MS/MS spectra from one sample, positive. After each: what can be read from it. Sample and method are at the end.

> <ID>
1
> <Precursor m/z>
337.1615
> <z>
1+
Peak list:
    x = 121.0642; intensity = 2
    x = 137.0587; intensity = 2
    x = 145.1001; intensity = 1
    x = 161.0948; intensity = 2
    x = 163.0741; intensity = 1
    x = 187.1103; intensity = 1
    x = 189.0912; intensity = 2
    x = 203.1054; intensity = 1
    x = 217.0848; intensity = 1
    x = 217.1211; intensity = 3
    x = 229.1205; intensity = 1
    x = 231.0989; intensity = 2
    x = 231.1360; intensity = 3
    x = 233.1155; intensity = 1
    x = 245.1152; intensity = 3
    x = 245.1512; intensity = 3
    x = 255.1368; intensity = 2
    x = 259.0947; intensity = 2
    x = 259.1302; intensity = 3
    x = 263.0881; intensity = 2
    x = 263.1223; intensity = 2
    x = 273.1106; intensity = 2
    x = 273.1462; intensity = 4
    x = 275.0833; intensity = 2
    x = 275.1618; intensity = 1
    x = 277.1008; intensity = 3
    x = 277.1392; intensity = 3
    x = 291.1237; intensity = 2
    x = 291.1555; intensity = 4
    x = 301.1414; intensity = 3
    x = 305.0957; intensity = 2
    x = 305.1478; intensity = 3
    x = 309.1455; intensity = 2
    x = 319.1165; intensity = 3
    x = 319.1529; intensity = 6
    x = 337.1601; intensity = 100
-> Likely calcium adduct ion: CaC16H29N2OS+. Estimated probability 0.56. Observed at 302 s.

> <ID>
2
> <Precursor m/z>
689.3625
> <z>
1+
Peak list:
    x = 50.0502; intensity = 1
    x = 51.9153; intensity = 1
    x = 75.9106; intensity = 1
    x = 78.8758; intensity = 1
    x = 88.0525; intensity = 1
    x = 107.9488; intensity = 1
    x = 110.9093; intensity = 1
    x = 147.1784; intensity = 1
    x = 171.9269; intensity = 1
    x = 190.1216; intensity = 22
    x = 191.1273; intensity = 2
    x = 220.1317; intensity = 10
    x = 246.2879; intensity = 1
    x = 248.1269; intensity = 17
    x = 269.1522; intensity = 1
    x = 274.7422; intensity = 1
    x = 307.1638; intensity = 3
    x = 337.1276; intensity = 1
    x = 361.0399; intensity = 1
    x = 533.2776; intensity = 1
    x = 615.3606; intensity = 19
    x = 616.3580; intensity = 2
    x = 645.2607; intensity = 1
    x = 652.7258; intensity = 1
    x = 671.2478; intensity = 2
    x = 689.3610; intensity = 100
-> Losses from the precursor: C2H2O3 to 615.3606. Tentative formulas, best first: C36H53N2O11+ (64% of fragment height). Observed at 303 s.

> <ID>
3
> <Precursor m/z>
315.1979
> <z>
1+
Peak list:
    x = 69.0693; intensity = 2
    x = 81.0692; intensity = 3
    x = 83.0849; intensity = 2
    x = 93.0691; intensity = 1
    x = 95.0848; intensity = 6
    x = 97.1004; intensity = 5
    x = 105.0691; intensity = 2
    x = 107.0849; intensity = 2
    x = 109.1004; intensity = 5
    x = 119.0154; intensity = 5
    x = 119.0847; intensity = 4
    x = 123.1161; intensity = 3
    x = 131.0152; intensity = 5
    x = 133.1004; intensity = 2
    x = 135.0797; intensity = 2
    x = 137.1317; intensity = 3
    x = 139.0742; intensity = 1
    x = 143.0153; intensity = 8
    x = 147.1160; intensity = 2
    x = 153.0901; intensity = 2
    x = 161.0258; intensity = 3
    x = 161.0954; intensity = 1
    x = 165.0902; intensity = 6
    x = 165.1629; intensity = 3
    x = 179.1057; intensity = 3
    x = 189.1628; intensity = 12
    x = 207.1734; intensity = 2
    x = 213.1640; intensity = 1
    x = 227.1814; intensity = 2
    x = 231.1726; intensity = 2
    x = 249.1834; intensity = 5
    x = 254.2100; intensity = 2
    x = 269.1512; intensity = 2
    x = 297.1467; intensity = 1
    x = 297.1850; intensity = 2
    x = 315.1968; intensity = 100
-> Tentative formulas, best first: C17H31O3S+ (100% of fragment height). If C17H31O3S+: fragment formulas: 249.1834 C16H25O2+, 231.1726 C16H23O+, 227.1814 C14H27S+, 207.1734 C14H23O+, 189.1628 C14H21+, 179.1057 C11H15O2+, 165.1629 C12H21+, 165.0902 C10H13O2+, 161.0954 C11H13O+, 161.0258 C6H9O3S+, 153.0901 C9H13O2+, 147.1160 C11H15+, 143.0153 C6H7O2S+, 139.0742 C8H11O2+, 137.1317 C10H17+, 135.0797 C9H11O+, 133.1004 C10H13+, 131.0152 C5H7O2S+, 123.1161 C9H15+, 119.0847 C9H11+, 119.0154 C4H7O2S+, 109.1004 C8H13+, 107.0849 C8H11+, 105.0691 C8H9+, 97.1004 C7H13+, 95.0848 C7H11+, 93.0691 C7H9+, 83.0849 C6H11+, 81.0692 C6H9+, 69.0693 C5H9+. Observed at 306 s.

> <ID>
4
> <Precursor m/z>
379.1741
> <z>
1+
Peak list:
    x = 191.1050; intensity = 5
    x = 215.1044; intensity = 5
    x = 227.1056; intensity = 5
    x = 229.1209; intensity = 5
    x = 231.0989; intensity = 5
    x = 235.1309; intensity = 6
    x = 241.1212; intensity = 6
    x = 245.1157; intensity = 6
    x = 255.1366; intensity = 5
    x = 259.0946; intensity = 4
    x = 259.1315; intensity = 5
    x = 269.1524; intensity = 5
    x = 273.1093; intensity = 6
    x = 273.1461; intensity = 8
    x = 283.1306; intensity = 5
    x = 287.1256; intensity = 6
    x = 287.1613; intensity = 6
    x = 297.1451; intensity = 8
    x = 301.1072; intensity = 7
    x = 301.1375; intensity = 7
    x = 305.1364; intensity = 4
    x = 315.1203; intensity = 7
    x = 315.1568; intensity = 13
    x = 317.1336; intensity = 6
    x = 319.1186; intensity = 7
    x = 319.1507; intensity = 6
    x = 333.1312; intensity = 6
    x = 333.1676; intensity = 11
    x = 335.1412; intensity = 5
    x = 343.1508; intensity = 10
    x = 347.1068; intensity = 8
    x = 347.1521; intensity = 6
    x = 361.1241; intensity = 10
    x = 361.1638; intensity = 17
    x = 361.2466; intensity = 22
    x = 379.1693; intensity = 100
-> C20H27O7+; most likely C20H26O7 as [M+H]+. No structure assigned. Estimated probability 0.96. Observed at 307 s.
Assigned peaks: 379.1693: C20H27O7+ precursor; 343.1508: C20H23O5+; 333.1676: C19H25O5+; 333.1312: C18H21O6+; 319.1507: C18H23O5+; 315.1568: C19H23O4+; 315.1203: C18H19O5+; 305.1364: C17H21O5+; 287.1613: C18H23O3+; 287.1256: C17H19O4+; 283.1306: C18H19O3+; 273.1461: C17H21O3+; 273.1093: C16H17O4+; 269.1524: C18H21O2+; 259.1315: C16H19O3+; 259.0946: C15H15O4+; 255.1366: C17H19O2+; 245.1157: C15H17O3+; 241.1212: C16H17O2+; 235.1309: C14H19O3+; 231.0989: C14H15O3+; 229.1209: C15H17O2+; 227.1056: C15H15O2+; 215.1044: C14H15O2+; 191.1050: C12H15O2+

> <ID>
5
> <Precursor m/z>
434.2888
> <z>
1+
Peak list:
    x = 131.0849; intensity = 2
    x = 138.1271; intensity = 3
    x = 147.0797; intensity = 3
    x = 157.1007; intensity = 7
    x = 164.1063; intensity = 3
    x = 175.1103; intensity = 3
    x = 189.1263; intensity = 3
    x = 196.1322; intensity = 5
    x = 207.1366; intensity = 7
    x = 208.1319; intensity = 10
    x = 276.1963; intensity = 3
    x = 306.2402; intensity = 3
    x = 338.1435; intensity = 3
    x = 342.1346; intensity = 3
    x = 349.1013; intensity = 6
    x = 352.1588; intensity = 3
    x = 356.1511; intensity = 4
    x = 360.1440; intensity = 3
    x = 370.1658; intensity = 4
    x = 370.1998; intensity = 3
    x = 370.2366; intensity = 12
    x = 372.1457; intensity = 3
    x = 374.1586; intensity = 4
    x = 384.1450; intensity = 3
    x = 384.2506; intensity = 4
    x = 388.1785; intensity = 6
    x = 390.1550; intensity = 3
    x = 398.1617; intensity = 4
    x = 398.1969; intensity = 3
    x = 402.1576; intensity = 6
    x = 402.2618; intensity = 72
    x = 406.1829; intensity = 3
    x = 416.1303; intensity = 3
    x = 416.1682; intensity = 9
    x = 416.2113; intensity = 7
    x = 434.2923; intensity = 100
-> Losses from the precursor: CH4O to 402.2618. Tentative formulas, best first: C25H40NO5+ (38% of fragment height). Observed at 307 s.

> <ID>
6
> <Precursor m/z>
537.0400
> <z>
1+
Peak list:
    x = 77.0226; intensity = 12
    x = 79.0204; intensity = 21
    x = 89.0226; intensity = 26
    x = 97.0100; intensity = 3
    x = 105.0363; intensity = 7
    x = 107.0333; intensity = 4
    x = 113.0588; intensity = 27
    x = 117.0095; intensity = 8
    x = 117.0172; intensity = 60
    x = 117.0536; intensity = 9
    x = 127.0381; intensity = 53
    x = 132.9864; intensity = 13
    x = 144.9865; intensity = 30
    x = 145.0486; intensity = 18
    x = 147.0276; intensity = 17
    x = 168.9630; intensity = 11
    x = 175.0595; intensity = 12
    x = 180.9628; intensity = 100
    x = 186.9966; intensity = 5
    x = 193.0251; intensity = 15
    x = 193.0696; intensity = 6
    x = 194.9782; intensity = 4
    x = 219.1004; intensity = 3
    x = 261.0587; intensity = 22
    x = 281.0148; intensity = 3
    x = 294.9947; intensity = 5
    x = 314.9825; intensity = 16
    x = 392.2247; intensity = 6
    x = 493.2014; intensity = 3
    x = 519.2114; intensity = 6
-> By mass alone: 147.0276 C5H7O5+, 145.0486 C6H9O4+, 127.0381 C6H7O3+, 117.0536 C5H9O3+, 117.0172 C4H5O4+, 113.0588 C6H9O2+, 89.0226 C3H5O3+, 77.0226 C2H5O3+. Observed at 310 s.

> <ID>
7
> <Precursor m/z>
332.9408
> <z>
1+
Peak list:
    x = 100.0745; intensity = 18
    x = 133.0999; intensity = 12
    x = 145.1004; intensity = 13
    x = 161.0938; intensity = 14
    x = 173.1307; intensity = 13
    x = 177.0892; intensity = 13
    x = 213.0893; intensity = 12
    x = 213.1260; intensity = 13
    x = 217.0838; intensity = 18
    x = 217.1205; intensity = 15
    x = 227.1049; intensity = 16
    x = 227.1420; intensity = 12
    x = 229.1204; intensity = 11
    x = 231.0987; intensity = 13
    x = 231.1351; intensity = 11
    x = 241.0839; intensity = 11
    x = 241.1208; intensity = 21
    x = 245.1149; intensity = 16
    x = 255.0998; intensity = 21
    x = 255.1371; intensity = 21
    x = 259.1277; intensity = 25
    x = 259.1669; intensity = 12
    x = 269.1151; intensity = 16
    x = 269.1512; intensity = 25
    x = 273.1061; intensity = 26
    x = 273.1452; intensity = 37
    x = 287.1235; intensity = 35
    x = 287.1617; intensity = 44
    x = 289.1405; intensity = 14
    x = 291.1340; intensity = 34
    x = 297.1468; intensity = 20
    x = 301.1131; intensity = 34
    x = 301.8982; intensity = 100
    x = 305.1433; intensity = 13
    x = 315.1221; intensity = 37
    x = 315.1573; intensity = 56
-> Losses from the precursor: CH5N to 301.8982. By mass alone: 100.0745 C5H10NO+. Observed at 312 s.

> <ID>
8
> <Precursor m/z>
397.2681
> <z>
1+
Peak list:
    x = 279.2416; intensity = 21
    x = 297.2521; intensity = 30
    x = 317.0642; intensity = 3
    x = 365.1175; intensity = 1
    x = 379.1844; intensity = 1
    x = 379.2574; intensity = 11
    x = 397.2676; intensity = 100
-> Tentative composition C21H37N2O5+. This scan alone may not settle the call. Estimated probability 0.82. Observed at 313 s.
Assigned peaks: 397.2676: C21H37N2O5+ precursor; 379.2574: C21H35N2O4+; 297.2521: C17H33N2O2+; 279.2416: C17H31N2O+

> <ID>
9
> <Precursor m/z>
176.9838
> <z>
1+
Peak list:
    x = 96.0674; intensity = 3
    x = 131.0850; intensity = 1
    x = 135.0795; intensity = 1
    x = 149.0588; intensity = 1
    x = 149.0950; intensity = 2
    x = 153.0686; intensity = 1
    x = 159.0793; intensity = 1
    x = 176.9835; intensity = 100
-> Unassigned. Observed at 314 s.

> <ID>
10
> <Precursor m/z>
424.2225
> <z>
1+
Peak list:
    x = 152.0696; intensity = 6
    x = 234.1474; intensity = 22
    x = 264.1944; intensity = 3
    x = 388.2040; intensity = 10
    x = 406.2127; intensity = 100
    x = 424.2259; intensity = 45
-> Tentative composition C23H35ClNO4+. This scan alone may not settle the call. Observed at 315 s.

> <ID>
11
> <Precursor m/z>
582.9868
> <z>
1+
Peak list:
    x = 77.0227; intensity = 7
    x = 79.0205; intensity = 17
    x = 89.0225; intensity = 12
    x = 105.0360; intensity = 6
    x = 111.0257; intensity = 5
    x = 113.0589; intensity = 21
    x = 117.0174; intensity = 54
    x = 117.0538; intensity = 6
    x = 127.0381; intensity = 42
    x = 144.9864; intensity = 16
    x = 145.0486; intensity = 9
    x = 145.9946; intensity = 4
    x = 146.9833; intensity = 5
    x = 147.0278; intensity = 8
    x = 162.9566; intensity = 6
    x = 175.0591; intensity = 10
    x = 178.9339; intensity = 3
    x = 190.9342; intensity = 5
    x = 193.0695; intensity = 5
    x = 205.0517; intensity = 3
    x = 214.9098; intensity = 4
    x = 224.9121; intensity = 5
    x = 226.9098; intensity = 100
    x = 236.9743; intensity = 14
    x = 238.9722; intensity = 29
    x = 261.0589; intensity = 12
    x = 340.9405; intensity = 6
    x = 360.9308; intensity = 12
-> By mass alone: 147.0278 C5H7O5+, 145.0486 C6H9O4+, 127.0381 C6H7O3+, 117.0538 C5H9O3+, 117.0174 C4H5O4+, 113.0589 C6H9O2+, 89.0225 C3H5O3+, 77.0227 C2H5O3+. Observed at 317 s.

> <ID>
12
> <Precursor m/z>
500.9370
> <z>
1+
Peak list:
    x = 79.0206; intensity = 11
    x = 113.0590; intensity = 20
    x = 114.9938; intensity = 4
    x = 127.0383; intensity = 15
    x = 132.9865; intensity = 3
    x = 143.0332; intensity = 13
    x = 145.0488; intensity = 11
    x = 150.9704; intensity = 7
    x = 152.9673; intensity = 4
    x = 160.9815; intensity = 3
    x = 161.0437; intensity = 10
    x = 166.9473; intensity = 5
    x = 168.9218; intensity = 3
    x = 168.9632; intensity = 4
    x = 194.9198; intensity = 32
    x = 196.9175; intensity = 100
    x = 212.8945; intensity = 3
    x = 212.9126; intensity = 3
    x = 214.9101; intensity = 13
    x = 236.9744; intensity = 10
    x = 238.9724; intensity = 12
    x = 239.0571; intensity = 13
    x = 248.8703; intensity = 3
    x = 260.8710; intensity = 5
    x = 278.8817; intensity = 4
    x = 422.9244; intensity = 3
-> Likely inorganic or metal-containing ion. Estimated probability 0.80. Observed at 317 s.

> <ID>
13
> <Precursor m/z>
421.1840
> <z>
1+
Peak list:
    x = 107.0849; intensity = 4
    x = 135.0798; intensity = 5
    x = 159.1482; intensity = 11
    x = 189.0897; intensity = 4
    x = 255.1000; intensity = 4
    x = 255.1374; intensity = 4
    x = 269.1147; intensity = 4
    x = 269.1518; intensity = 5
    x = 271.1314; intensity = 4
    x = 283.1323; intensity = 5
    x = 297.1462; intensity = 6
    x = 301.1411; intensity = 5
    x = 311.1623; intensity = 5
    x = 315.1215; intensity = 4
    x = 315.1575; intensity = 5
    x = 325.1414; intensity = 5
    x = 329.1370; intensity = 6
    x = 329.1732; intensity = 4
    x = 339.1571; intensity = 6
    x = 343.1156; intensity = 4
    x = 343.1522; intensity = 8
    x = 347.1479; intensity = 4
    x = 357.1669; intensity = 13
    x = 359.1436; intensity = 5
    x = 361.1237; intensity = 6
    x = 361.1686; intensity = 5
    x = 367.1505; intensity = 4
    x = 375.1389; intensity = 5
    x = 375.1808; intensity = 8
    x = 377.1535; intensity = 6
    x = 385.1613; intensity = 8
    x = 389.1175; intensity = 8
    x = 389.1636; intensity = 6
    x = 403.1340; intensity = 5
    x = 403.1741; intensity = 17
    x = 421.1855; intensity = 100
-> Losses from the precursor: 2 H2O to 385.1613, 3 H2O to 367.1505, CH2O2 + H2O to 357.1669. By mass alone: 159.1482 C8H19N2O+, 135.0798 C9H11O+, 107.0849 C8H11+. Observed at 318 s.

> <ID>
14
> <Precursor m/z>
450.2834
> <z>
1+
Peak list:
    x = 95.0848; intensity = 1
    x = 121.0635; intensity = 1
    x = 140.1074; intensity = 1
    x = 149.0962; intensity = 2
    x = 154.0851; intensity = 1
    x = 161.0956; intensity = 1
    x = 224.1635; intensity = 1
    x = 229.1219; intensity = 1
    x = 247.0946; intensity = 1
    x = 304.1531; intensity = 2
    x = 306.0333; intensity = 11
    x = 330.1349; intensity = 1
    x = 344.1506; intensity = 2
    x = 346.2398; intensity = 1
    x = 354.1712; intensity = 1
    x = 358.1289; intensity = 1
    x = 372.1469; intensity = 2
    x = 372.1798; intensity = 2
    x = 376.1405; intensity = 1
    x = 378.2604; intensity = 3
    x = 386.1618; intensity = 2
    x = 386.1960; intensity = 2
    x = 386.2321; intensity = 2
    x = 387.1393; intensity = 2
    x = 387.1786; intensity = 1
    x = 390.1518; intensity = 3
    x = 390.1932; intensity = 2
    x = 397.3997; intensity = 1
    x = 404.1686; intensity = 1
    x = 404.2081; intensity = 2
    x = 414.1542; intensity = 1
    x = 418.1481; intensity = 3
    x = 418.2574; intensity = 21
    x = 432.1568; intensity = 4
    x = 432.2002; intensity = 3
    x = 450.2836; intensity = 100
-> C25H40NO6+; most likely C25H39NO6 as [M+H]+. No structure assigned. Observed at 319 s.

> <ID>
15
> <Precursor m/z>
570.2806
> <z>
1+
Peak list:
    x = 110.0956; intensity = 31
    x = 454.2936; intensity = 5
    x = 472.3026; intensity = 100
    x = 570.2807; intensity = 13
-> Losses from the precursor: H3PO4 to 472.3026. By mass alone: 110.0956 C7H12N+. Observed at 320 s.

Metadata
Source given for the study: environmental samples
MS platform: LTQ Orbitrap Elite
Material: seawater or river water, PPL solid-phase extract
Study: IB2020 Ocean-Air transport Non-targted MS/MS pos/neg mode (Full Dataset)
